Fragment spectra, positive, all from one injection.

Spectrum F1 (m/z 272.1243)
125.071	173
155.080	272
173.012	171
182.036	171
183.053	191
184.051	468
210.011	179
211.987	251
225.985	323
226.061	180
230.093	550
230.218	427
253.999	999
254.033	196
No confident match or formula. It comes off at 1.9 min.

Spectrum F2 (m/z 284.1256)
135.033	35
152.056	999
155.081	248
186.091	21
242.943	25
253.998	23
Tentative formulas, best first: C12H18N3O5+ (score 0.14, explains 66%). It comes off at 1.3 min.

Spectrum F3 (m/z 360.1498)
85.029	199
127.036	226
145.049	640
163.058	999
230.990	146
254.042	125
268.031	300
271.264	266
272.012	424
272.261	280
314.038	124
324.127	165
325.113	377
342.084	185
Ion formula probably C12H26NO11+. Much of the strong signal is not assigned to this ion. It comes off at 1.0 min.

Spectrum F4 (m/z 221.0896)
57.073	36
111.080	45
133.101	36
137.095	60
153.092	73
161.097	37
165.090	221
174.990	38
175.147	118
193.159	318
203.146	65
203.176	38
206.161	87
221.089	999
Ion formula probably C9H14N2NaO3+. Another ion of the same compound would help confirm this. It comes off at 1.1 min.

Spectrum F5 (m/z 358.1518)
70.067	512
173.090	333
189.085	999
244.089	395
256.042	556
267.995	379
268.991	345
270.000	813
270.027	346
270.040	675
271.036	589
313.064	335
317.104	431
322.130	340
Mass differences fit 2 H2O to 322.130. By mass alone: 70.067 C4H8N+. It comes off at 8.8 min.

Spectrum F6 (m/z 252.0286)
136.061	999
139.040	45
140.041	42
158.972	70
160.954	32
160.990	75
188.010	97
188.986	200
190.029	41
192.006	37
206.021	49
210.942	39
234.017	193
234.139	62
Mass differences fit H2O to 234.017. Tentative formulas, best first: C6H10N3O6S+ (score 0.31, explains 81%); C9H11NNaO4S+ (score 0.13, explains 71%). It comes off at 1.8 min.

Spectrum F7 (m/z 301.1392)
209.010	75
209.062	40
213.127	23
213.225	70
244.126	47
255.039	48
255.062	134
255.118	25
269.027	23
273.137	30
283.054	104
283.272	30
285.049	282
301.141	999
Unassigned. It comes off at 8.6 min.

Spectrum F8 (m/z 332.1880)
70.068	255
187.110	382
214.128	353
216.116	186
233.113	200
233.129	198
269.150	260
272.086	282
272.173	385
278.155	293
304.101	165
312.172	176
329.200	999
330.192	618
Mass differences fit 3 H2O to 278.155. It comes off at 9.4 min.

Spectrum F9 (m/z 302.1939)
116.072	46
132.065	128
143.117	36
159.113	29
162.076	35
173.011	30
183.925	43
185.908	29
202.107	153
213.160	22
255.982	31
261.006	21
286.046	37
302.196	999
By mass alone: 132.065 C5H10NO3+, 116.072 C5H10NO2+. Tentative formulas, best first: C15H28NO5+ (score 0.14, explains 35%). It comes off at 8.2 min.

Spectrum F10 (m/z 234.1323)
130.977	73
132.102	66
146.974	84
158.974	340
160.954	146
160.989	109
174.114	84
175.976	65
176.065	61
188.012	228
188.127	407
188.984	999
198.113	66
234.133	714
Ion formula probably C10H20NO5+. It comes off at 0.9 min.

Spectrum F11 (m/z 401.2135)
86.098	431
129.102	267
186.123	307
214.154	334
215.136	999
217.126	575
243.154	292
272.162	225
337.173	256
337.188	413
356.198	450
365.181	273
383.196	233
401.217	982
By mass alone: 86.098 C5H12N+. It comes off at 9.3 min.

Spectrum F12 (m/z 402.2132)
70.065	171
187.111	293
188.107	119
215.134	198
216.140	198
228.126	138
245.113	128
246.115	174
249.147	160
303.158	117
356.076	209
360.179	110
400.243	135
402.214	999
By mass alone: 70.065 C4H8N+. It comes off at 9.0 min.

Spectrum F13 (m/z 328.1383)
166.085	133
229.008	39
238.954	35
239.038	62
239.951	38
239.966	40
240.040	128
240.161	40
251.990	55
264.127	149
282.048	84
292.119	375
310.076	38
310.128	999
Mass differences fit H2O to 310.128, 2 H2O to 292.119, C6H10O5 to 166.085. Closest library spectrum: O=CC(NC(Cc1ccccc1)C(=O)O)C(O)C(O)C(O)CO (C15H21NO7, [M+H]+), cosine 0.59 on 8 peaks; too weak to name it. It comes off at 1.4 min.

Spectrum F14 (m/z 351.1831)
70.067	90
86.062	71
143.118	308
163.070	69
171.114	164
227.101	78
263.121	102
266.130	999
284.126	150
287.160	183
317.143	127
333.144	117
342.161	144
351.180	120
By mass alone: 86.062 C4H8NO+. It comes off at 8.9 min.

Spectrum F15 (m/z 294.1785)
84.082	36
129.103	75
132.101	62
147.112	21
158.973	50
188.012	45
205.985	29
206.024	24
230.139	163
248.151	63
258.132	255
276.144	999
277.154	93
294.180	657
Tentative formulas, best first: C15H24N3O3+ (score 0.53, explains 54%). If right, neutral C15H23N3O3, [M+H]+. Assuming C15H24N3O3+: peaks explained: 277.154 C15H21N2O3+, 132.101 C6H14NO2+, 129.103 C6H13N2O+. It comes off at 1.1 min.

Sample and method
MS platform: TripleTOF 5600
Method: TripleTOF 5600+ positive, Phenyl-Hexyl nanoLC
Material: culture medium
Treatment: 1 M NaCl (optimal)
Run type: medium control
Dataset: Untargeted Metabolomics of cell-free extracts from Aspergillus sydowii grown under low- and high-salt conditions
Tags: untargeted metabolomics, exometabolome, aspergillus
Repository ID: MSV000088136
